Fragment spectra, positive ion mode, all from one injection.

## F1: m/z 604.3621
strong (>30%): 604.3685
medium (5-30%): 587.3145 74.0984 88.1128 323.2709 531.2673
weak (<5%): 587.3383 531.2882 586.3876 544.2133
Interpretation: Precursor loses NH3 to 587.3383. Low-mass fragments fit 88.1128 C5H14N+. tR 182 s.

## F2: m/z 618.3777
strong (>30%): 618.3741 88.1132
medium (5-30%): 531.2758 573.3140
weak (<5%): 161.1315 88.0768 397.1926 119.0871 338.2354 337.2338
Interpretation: Low-mass fragments fit 88.1132 C5H14N+, 88.0768 C4H10NO+. tR 182 s.

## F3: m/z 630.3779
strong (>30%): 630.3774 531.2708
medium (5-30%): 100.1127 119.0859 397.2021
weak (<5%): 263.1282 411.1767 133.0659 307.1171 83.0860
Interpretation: Low-mass fragments fit 119.0859 C9H11+, 100.1127 C6H14N+. Tentative formulas, best first: C32H57NO9P+ (94% of fragment height). tR 182 s.

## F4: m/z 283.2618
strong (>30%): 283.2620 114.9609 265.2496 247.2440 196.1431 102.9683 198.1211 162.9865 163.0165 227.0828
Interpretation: Tentative composition C18H35O2+. May be an in-source fragment. tR 183 s.

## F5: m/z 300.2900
strong (>30%): 283.2629 [C18H35O2+ loss of NH3] 265.2537 [C18H33O+ loss of H2O + NH3]
medium (5-30%): 283.1762 247.2409 [C18H31+ loss of 2 H2O + NH3] 300.2901 [C18H38NO2+ precursor] 282.2545 88.1137 163.1504 199.1679 100.1116
Interpretation: Tentatively the lipid FA 18:1 (C18H34O2, [M+NH4]+). A better scan would help confirm this. tR 183 s.

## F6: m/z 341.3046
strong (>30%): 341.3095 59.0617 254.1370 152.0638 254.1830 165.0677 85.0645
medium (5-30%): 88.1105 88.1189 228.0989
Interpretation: Tentative composition C21H41O3+. tR 183 s.

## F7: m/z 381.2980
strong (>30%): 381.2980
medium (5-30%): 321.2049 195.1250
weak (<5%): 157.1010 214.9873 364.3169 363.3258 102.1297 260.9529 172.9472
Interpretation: Composition C21H42NaO4+; not identified further. Another ion of the same compound would help confirm this. tR 184 s.

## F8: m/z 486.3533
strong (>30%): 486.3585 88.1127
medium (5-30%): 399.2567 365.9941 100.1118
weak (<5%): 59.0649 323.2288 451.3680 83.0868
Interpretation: Low-mass fragments fit 100.1118 C6H14N+, 88.1127 C5H14N+. Tentative formulas, best first: C30H48NO4+ (63% of fragment height). tR 184 s.

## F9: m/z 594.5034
strong (>30%): 559.4719 [C36H63O4+ loss of H2O + NH3] 577.4830 [C36H65O5+ loss of NH3]
medium (5-30%): 594.5012 523.4476 541.4598 [C36H61O3+ loss of 2 H2O + NH3] 405.3752 [C27H49O2+] 477.3986
weak (<5%): 449.3628 [C28H49O4+] 279.2324 [C18H31O2+] 419.3846
Interpretation: Likely formula C36H64O5 ([M+NH4]+, ion C36H68NO5+). tR 184 s.

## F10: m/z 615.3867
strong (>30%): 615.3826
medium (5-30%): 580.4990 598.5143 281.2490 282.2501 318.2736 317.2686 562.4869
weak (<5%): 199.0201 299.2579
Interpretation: Composition C34H56NaO8+; not identified further. Another ion of the same compound would help confirm this. tR 184 s.

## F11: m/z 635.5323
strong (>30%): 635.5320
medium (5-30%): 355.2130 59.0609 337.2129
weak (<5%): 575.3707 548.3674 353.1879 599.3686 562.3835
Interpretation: Tentative composition C38H71N2O5+. Another ion of the same compound would help confirm this. tR 185 s.

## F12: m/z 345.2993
strong (>30%): 327.2894 [C20H39O3+ loss of H2O] 328.0814 345.2994 [C20H41O4+ precursor]
medium (5-30%): 253.2538 [C17H33O+ loss of C3H8O3] 271.2629 [C17H35O2+ loss of C3H6O2] 181.0112 95.0865 [C7H11+]
weak (<5%): 57.0727 71.0876 262.9779
Interpretation: Tentatively the lipid MG 17:0 (C20H40O4, [M+H]+). A better scan would help confirm this. tR 186 s.

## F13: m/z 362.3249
strong (>30%): 327.2894 [C20H39O3+ loss of H2O + NH3] 345.3000 [C20H41O4+ loss of NH3]
medium (5-30%): 253.2520 [C17H33O+] 362.3273 [C20H44NO4+ precursor] 271.2636 [C17H35O2+ loss of C3H9NO2]
weak (<5%): 95.0857 57.0725 71.0871 85.1020 109.1015
Interpretation: Probably MG 17:0, C20H40O4, as [M+NH4]+. tR 186 s.

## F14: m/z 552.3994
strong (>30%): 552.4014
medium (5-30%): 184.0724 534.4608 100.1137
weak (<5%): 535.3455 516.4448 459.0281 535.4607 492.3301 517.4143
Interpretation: Tentatively the lipid PC O-20:0 (C28H58NO7P, [M+H]+). tR 187 s.

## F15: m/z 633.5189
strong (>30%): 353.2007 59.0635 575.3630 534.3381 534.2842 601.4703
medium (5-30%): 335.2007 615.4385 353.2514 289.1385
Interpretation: Tentative composition C38H69N2O5+. Another ion of the same compound would help confirm this. tR 187 s.

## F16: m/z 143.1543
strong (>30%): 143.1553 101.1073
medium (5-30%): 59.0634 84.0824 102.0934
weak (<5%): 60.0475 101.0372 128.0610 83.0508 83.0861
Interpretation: Likely formula C8H18N2 ([M+H]+, ion C8H19N2+). tR 188 s.

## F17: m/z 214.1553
strong (>30%): 197.1273 [C10H17N2O2+ loss of NH3] 214.1542 [C10H20N3O2+ precursor] 113.0330 127.0857 [C6H11N2O+ loss of C4H9NO] 155.0817 [C7H11N2O2+ loss of C3H9N]
medium (5-30%): 85.0400 [C3H5N2O+] 172.9854 84.0788 196.1372
weak (<5%): 156.0771 [C6H10N3O2+ loss of C4H10]
Interpretation: Tentative composition C10H20N3O2+. tR 188 s.

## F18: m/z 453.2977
strong (>30%): 327.2909 [C20H39O3+] 435.2875 [C22H44O6P+ loss of H2O]
medium (5-30%): 368.2882
weak (<5%): 165.0309 [C5H10O4P+] 352.3162 393.1874 271.2647 127.0189 183.0431 435.3192
Interpretation: Likely formula C22H45O7P ([M+H]+, ion C22H46O7P+). tR 191 s.
Structure candidates for C22H45O7P [M+H]+, most likely first: 0.15 CCCCCCCCCCCCCCCCC(=O)OCC(O)COP(=O)(OC)OC (in silico); 0.85 none of these

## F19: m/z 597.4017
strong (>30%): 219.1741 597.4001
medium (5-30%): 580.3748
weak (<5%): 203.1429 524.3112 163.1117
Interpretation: Precursor loses NH3 to 580.3748. Tentative formulas, best first: C34H53N4O5+ (100% of fragment height). tR 191 s.

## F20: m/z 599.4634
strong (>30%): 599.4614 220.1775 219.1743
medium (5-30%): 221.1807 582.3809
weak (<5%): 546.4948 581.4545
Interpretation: Tentative composition C36H64NaO5+. Another ion of the same compound would help confirm this. tR 192 s.

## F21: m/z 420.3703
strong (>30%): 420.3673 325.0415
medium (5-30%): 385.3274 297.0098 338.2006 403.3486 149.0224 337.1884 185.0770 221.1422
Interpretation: Tentative composition C23H50NO5+. A better scan would help confirm this. tR 198 s.

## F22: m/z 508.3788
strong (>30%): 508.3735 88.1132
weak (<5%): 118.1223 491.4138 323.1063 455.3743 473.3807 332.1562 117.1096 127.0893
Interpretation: Low-mass fragments fit 118.1223 C6H16NO+, 88.1132 C5H14N+. Tentative formulas, best first: C33H50NO3+ (39% of fragment height). tR 200 s.

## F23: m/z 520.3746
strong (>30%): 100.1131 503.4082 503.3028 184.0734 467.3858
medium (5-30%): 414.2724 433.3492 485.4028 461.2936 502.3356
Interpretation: Tentative composition C27H55NO6P+. tR 200 s.

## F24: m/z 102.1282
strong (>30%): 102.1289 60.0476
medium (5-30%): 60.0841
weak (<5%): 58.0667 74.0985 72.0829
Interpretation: Tentative composition C6H16N+. tR 201 s.

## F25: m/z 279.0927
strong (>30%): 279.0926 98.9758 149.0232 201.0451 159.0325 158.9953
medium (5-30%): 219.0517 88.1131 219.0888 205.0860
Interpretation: Tentative composition C18H16OP+. The call may need more than this one scan. Some main peaks are unassigned, so the spectrum may be mixed. tR 201 s.

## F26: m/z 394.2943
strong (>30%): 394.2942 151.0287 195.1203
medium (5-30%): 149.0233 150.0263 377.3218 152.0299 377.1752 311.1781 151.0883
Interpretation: Unknown. tR 201 s.

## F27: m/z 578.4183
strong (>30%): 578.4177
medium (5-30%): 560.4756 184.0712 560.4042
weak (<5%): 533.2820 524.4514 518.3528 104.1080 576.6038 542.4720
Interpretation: Tentative composition C30H61NO7P+. A better scan would help confirm this. tR 202 s.

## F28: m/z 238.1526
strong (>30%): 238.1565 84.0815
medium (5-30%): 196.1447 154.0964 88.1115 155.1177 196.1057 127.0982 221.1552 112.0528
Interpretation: Precursor loses C3H6 to 196.1057. Low-mass fragments fit 88.1115 C5H14N+, 84.0815 C5H10N+. tR 203 s.

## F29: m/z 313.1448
strong (>30%): 149.0241 [C8H5O3+] 91.0554 [C7H7+] 313.1430 [C19H21O4+ precursor]
medium (5-30%): 205.0837
weak (<5%): 296.1562 121.0293 [C7H5O2+] 88.1105 239.0702 102.1283 170.0752
Interpretation: [M+H]+ of C19H20O4; probably Benzyl butyl phthalate, CCCCOC(=O)c1ccccc1C(=O)OCc1ccccc1 or a near isomer. tR 203 s.
Structure candidates for C19H20O4 [M+H]+, most likely first: 0.45 Benzyl butyl phthalate, CCCCOC(=O)c1ccccc1C(=O)OCc1ccccc1; 0.55 none of these

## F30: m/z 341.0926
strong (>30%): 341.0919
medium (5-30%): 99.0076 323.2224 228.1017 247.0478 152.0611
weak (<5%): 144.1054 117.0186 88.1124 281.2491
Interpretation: Tentative composition C19H18O4P+. A better scan would help confirm this. tR 204 s.

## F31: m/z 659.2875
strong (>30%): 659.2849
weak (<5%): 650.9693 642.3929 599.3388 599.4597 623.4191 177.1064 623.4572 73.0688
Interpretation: Tentative composition C33H50NaO8P2+. Another ion of the same compound would help confirm this. tR 205 s.

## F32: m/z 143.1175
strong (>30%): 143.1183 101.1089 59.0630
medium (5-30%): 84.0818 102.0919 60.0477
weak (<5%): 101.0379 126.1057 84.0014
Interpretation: Tentative composition C7H15N2O+. Another ion of the same compound would help confirm this. tR 206 s.

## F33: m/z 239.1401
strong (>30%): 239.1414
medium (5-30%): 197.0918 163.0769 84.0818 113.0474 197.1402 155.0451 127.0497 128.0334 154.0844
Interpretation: Low-mass fragments fit 155.0451 C6H7N2O3+, 84.0818 C5H10N+. Tentative formulas, best first: C12H19N2O3+ (60% of fragment height). tR 206 s.

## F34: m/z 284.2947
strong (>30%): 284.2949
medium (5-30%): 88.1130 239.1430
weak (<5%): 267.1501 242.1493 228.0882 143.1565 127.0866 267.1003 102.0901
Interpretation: Composition C18H38NO+; not identified further. tR 206 s.

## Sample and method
Organism or sample type: Homo sapiens
This injection: material: plasma; treatment: rest; clinical group: healthy control; method: reversed-phase LC-MS, positive mode, QTOF
Title: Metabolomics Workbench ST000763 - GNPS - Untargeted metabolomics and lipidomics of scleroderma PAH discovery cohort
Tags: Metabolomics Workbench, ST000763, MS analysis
